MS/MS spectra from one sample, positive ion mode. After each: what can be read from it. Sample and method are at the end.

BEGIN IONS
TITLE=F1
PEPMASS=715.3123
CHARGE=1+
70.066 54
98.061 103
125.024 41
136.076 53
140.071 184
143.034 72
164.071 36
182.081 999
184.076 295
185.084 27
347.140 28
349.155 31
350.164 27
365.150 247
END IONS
Low-mass fragments fit 143.034 C6H7O4+, 140.071 C7H10NO2+, 136.076 C8H10NO+, 98.061 C5H8NO+. Ranked ion formulas (unconfirmed): C29H51N2O18+ (93% of fragment height). Eluted at 14.9 min.

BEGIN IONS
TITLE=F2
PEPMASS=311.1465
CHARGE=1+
81.071 86 C6H9+
95.086 107 C7H11+
109.102 124 C8H13+
123.042 346 C5H8NaO2+
123.081 108 C8H11O+
137.058 130 C6H10NaO2+
179.068 120 C8H12NaO3+
181.084 158 C8H14NaO3+
193.084 111 C9H14NaO3+
205.009 118
237.110 459 C11H18NaO4+
253.142 92 C12H22NaO4+
270.279 999
311.147 803 C14H24NaO6+ precursor
END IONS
Tentative composition C14H24NaO6+. The call may need more than this one scan. Eluted at 14.9 min.

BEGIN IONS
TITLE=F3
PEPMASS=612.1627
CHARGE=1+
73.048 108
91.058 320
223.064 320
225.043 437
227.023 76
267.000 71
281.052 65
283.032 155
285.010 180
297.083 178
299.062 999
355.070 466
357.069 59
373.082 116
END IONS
Reads as siloxane background ion. Eluted at 15.0 min.

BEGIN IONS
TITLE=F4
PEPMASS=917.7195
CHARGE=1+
79.055 72 C6H7+
81.071 255 C6H9+
91.919 72
93.070 102 C7H9+
95.086 197 C7H11+
105.070 67 C8H9+
107.086 66 C8H11+
109.102 59 C8H13+
123.117 61 C9H15+
133.101 60 C10H13+
319.224 136 C18H32NaO3+
637.471 80
660.158 47
917.720 999 C57H98NaO7+ precursor
END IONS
Tentative composition C57H98NaO7+. Eluted at 15.0 min.

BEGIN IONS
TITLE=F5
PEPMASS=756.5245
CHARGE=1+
81.070 164 C6H9+
95.086 218 C7H11+
107.086 800 C8H11+
109.102 195 C8H13+
121.102 235 C9H13+
123.081 417 C8H11O+
125.096 999 C8H13O+
149.096 727 C10H13O+
153.091 452 C9H13O2+
167.107 341 C10H15O2+
265.180 212 C16H25O3+
461.326 219 C28H45O5+
657.436 538 C39H61O8+
675.449 246 C39H63O9+
END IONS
Tentatively COCC1(O)OC(C2CC(C)C(C3(C)CCC(C4(C)CC(C)C5(OC(CC6CCC(C)C(C(C)C(=O)O)O6)CC(OC)C5C)O4)O3)O2)C(C)CC1C or a related isomer (C41H70O11, [M+NH4]+). Eluted at 15.1 min.

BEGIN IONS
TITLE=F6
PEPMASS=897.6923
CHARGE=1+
79.055 152 C6H7+
81.071 212 C6H9+
91.055 82 C7H7+
93.070 204 C7H9+
95.086 216 C7H11+
105.070 73 C8H9+
107.086 102 C8H11+
109.102 88 C8H13+
119.086 48 C9H11+
121.101 92 C9H13+
133.101 52 C10H13+
617.451 69
619.472 150
897.696 999 C57H94NaO6+ precursor
END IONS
Likely formula C57H94O6 ([M+Na]+, ion C57H94NaO6+). Class: Glycerolipids. Eluted at 15.1 min.

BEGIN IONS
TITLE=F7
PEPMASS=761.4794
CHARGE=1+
237.110 105 C11H18NaO4+
483.307 34
685.467 113 C39H66NaO8+
729.455 999 C40H66NaO10+
761.480 363 C41H70NaO11+ precursor
END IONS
Tentatively COC1CC(CC2CCC(C)C(C(C)C(=O)O)O2)OC2(OC(C)(C3CCC(C)(C4OC(C5OC(CO)(OC)C(C)CC5C)CC4C)O3)CC2C)C1C or a related isomer (C41H70O11, [M+Na]+). Eluted at 15.1 min.
Candidates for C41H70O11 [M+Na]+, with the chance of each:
  COC1CC(CC2CCC(C)C(C(C)C(=O)O)O2)OC2(OC(C)(C3CCC(C)(C4OC(C5OC(CO)(OC)C(C)CC5C)CC4C)O3)CC2C)C1C, p=0.09
  COC1CC(CC2CCC(C)C(C(C)C(=O)O)O2)OC2(OC(C)(C3CCC(C)(C4OC(C5OC(OC)(OC)C(C)CC5C)CC4C)O3)CC2C)C1C (in silico), p=0.04
  not listed, p=0.87

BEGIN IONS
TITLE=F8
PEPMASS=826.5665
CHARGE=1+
81.070 151 C6H9+
107.086 848 C8H11+
109.065 131 C7H9O+
109.102 164 C8H13+
123.081 284 C8H11O+
125.096 999 C8H13O+
135.081 185 C9H11O+
149.096 449 C10H13O+
153.091 463 C9H13O2+
167.107 248 C10H15O2+
185.117 680 C10H17O3+
247.170 122 C16H23O2+
503.336 183 C30H47O6+
653.438 118
END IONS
Tentatively COC1CC(CC2CCC(C)C(C(C)C(=O)O)O2)OC2(OC(C)(C3CCC(C)(C4OC(C5OC(COC(=O)C(C)C)(OC)C(C)CC5C)CC4C)O3)CC2C)C1C or a related isomer (C45H76O12, [M+NH4]+). Eluted at 15.1 min.
Candidates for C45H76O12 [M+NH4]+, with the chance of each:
  COC1CC(CC2CCC(C)C(C(C)C(=O)O)O2)OC2(OC(C)(C3CCC(C)(C4OC(C5OC(COC(=O)C(C)C)(OC)C(C)CC5C)CC4C)O3)CC2C)C1C, p=0.18
  COC(=O)C(C)C1OC(CC2CC(OC)C(C)C3(O2)OC(C)(C2CCC(C)(C4OC(C5OC(O)(COC(=O)C(C)C)C(C)CC5C)CC4C)O2)CC3C)CCC1C (in silico), p=0.03
  not listed, p=0.79

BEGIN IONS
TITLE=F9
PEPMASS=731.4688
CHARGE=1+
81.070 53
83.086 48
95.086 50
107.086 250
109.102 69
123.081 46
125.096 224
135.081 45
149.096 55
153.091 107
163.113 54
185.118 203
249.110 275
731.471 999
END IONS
Low-mass fragments fit 153.091 C9H13O2+, 149.096 C10H13O+, 135.081 C9H11O+, 125.096 C8H13O+, 123.081 C8H11O+, 109.102 C8H13+, 107.086 C8H11+, 95.086 C7H11+, 83.086 C6H11+, 81.070 C6H9+. Eluted at 15.1 min.

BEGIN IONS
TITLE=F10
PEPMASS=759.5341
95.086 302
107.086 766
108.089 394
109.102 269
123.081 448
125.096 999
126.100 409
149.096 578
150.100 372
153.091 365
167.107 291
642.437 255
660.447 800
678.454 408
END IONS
Low-mass fragments fit 149.096 C10H13O+, 125.096 C8H13O+, 123.081 C8H11O+, 109.102 C8H13+, 107.086 C8H11+, 95.086 C7H11+. Eluted at 15.2 min.

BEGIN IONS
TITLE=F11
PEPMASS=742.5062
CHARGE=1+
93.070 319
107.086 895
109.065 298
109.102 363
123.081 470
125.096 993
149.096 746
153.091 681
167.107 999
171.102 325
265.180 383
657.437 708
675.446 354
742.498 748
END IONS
Low-mass fragments fit 171.102 C9H15O3+, 149.096 C10H13O+, 125.096 C8H13O+, 123.081 C8H11O+, 109.102 C8H13+, 109.065 C7H9O+, 107.086 C8H11+, 93.070 C7H9+. Eluted at 15.2 min.

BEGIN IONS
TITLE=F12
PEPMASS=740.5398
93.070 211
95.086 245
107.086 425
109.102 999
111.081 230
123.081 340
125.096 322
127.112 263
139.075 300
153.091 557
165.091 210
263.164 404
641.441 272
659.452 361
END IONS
Low-mass fragments fit 127.112 C8H15O+, 125.096 C8H13O+, 123.081 C8H11O+, 111.081 C7H11O+, 109.102 C8H13+, 107.086 C8H11+, 95.086 C7H11+, 93.070 C7H9+. Eluted at 15.2 min.

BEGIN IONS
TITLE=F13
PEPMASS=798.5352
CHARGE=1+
81.071 166 C6H9+
107.086 999 C8H11+
109.101 140 C8H13+
123.081 294 C8H11O+
125.096 971 C8H13O+
135.080 216 C9H11O+
149.096 492 C10H13O+
153.091 507 C9H13O2+
167.107 221 C10H15O2+
185.117 802 C10H17O3+
247.169 166 C16H23O2+
503.341 189
671.452 177 C40H63O8+
731.476 153 C42H67O10+
END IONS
Tentatively COC(=O)C(C)C1OC(CC2CC(OC)C(C)C3(O2)OC(C)(C2CCC(C)(C4OC(C5OC(O)(COC(C)=O)C(C)CC5C)CC4C)O2)CC3C)CCC1C or a related isomer (C43H72O12, [M+NH4]+). Eluted at 15.2 min.
Candidates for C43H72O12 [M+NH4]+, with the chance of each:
  COC(=O)C(C)C1OC(CC2CC(OC)C(C)C3(O2)OC(C)(C2CCC(C)(C4OC(C5OC(O)(COC(C)=O)C(C)CC5C)CC4C)O2)CC3C)CCC1C, p=0.27
  COC1CC(CC2CCC(C)C(C(C)C(=O)O)O2)OC2(OC(C)(C3CCC(C)(C4OC(C5OC(COC(C)=O)(OC)C(C)CC5C)CC4C)O3)CC2C)C1C (in silico), p=0.03
  not listed, p=0.70

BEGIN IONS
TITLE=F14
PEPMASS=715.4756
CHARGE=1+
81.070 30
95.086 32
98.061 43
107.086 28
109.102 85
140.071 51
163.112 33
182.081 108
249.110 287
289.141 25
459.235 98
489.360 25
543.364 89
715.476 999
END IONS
Low-mass fragments fit 163.112 C11H15O+, 140.071 C7H10NO2+, 109.102 C8H13+, 107.086 C8H11+, 95.086 C7H11+, 81.070 C6H9+. Eluted at 15.2 min.

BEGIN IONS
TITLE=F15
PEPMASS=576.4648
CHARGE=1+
71.086 187 C5H11+
73.029 177 C3H5O2+
77.006 73 C2H5OS+
83.086 45 C6H11+
85.102 143 C6H13+
97.102 105 C7H13+
105.001 999 C3H5O2S+
111.117 87 C8H15+
123.011 88 C3H7O3S+
273.188 64 C15H29O2S+
291.199 56
345.209 145
531.408 122 C30H59O5S+
END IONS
Likely formula C32H62O5S ([M+NH4]+, ion C32H66NO5S+). Class: Carboxylic acids and derivatives. Eluted at 15.3 min.
Candidates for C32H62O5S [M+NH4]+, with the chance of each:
  CCCCCCCCCCCCCCOC(=O)CCS(=O)CCC(=O)OCCCCCCCCCCCC (in silico), p=0.20
  not listed, p=0.80

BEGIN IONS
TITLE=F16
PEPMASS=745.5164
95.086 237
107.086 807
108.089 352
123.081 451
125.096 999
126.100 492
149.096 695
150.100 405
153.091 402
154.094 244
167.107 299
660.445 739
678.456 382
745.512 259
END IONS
Low-mass fragments fit 149.096 C10H13O+, 125.096 C8H13O+, 123.081 C8H11O+, 107.086 C8H11+, 95.086 C7H11+. Eluted at 15.3 min.

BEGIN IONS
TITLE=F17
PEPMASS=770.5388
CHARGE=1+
95.086 187 C7H11+
107.086 838 C8H11+
123.081 438 C8H11O+
125.096 999 C8H13O+
135.081 240 C9H11O+
149.096 833 C10H13O+
153.091 479 C9H13O2+
167.107 359 C10H15O2+
171.102 199 C9H15O3+
265.180 227 C16H25O3+
461.326 254 C28H45O5+
639.426 194 C39H59O7+
657.436 545 C39H61O8+
675.447 220 C39H63O9+
END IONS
Likely formula C42H72O11 ([M+NH4]+, ion C42H76NO11+). Eluted at 15.3 min.

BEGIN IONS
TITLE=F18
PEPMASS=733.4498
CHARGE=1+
91.925 9
212.818 9
237.109 102 C11H18NaO4+
269.021 9
281.136 56 C13H22NaO5+
457.292 27 C26H42NaO5+
475.303 45 C26H44NaO6+
493.316 11 C28H45O7+
577.648 10
671.449 17
689.461 43 C38H66NaO9+
715.438 171
724.897 10
733.449 999 C39H66NaO11+ precursor
END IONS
Likely formula C39H66O11 ([M+Na]+, ion C39H66NaO11+). Eluted at 15.4 min.
Candidates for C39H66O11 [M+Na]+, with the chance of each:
  O-Demethylabierixin, CC(=CC(C)C(=O)O)CCC(O)CC1CC(O)C(C)C2(O1)OC(C)(C1CCC(C)(C3OC(C4OC(O)(CO)C(C)CC4C)CC3C)O1)CC2C, p=0.19
  CC1CC(C)C(O)(CO)OC1C1CC(C)C(C2(C)CCC(C3(C)CC(C)C4(OC(CC5CCC(C)C(C(C)C(=O)O)O5)CC(O)C4C)O3)O2)O1 (in silico), p=0.14
  not listed, p=0.67

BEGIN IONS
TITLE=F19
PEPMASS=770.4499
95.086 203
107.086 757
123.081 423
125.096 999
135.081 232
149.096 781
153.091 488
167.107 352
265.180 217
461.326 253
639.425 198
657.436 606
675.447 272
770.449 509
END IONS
Low-mass fragments fit 149.096 C10H13O+, 135.081 C9H11O+, 125.096 C8H13O+, 123.081 C8H11O+, 107.086 C8H11+, 95.086 C7H11+. Eluted at 15.4 min.

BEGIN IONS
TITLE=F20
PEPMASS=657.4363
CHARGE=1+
93.070 162 C7H9+
95.086 173 C7H11+
107.086 811 C8H11+
109.065 193 C7H9O+
109.102 445 C8H13+
121.101 164 C9H13+
123.081 476 C8H11O+
125.096 711 C8H13O+
135.081 194 C9H11O+
149.096 999 C10H13O+
153.091 408 C9H13O2+
167.107 272 C10H15O2+
265.180 171 C16H25O3+
657.434 192 C39H61O8+ precursor
END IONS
Tentative composition C39H61O8+. Eluted at 15.4 min.

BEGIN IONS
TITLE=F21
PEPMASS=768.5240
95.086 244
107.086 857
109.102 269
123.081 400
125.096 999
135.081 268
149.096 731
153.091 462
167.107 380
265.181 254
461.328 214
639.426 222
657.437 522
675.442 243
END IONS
Low-mass fragments fit 149.096 C10H13O+, 135.081 C9H11O+, 125.096 C8H13O+, 123.081 C8H11O+, 109.102 C8H13+, 107.086 C8H11+. Eluted at 15.5 min.

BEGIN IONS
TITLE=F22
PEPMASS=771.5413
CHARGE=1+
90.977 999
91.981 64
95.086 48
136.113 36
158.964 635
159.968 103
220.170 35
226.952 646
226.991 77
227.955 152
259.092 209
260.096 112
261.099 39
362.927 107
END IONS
Tentative composition C42H76NO11+. What was isolated is the M+1 isotope of that ion. Eluted at 15.5 min.

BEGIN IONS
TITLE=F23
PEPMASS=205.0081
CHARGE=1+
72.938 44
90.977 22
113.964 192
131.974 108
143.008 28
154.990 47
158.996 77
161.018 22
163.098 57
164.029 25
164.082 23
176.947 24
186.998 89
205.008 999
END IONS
Losses from the precursor: H2O to 186.998, CO2 to 161.018. Eluted at 15.5 min.

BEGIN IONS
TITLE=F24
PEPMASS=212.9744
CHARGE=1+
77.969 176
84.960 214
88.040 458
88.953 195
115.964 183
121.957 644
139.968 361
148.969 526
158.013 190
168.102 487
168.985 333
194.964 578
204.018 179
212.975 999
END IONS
Reads as inorganic or metal-containing ion. Eluted at 15.5 min.

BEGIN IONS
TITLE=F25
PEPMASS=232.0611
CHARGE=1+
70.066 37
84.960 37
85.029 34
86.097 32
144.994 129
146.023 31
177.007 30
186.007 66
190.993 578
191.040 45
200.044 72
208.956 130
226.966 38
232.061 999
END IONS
Tentative composition C7H15NNaO4S+. The call may need more than this one scan. Eluted at 15.5 min.

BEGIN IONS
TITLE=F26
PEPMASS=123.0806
70.013 932
79.018 999 C5H3O+
88.024 79
102.034 20
END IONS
Likely formula C8H10O ([M+H]+, ion C8H11O+). Eluted at 15.5 min.
Candidates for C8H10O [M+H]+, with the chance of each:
  4-Methylbenzyl alcohol, Cc1ccc(CO)cc1, p=0.11
  2-Methylbenzyl alcohol, Cc1ccccc1CO, p=0.05
  2-Phenylethanol, OCCc1ccccc1, p=0.05
  Benzyl methyl ether, COCc1ccccc1, p=0.04
  1-Phenylethanol, CC(O)c1ccccc1, p=0.04
  not listed, p=0.71

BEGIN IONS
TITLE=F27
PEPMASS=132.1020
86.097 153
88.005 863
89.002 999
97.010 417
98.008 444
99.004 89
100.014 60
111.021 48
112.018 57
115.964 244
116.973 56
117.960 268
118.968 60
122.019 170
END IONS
Composition C6H14NO2+; not identified further. Much of the strong signal is not assigned to this ion. Eluted at 15.5 min.

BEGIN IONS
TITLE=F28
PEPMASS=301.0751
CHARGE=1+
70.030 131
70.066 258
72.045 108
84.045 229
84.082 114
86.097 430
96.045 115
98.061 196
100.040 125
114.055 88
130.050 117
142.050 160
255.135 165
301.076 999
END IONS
Low-mass fragments fit 100.040 C4H6NO2+, 98.061 C5H8NO+, 86.097 C5H12N+, 84.045 C4H6NO+. Often a marker: 86.097 (leucine or isoleucine immonium), 84.045 (glutamate or glutamine fragment); isomers are possible. Eluted at 15.5 min.

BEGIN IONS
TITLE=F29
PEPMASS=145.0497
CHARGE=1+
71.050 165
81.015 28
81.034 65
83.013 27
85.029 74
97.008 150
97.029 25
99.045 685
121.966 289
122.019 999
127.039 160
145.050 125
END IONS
Composition C6H9O4+; not identified further. This ion alone may not settle the call. Much of the strong signal is not assigned to this ion. Eluted at 15.6 min.

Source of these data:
Sample origin: Streptomyces clavuligerus
Study design: Streptomyces clavuligerus wild type and strains overexpressing frr, rpsL or rpsL variants (K88E, L90K, R94G) were grown on solid media and extracted with methanol or ethyl acetate. Untargeted LC-MS/MS and molecular networking were used to find specialized metabolites, including ones from silent gene clusters.
Strain: ATCC 27064
Title: Streptomyces clavuligerus Lab
MassIVE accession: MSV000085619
